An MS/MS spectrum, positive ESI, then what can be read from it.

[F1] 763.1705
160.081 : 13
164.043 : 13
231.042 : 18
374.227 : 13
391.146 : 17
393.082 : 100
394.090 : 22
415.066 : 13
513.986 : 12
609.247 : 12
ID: Tentative composition C32H36NaO20+. This ion alone may not settle the call. Elutes at 4.3 min.
Assigned peaks: 231.042: C14H8NaO2+; 393.082: C18H17O10+; 394.090: C18H18O10+•; 415.066: C20H15O10+; 513.986: C18H10O18+•

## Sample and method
Species: Psychotria acuminata
Acquired on: impact
Preparation in this study: Plant extracts analysed at 10x, 20x or 100x dilution by LC-MS/MS on a Bruker impact QTOF.
This injection: dose: 10x dilution; material: plant extract
Title: Psychotria Plant Extracts
Tags: Psychotria, Plant
Accession: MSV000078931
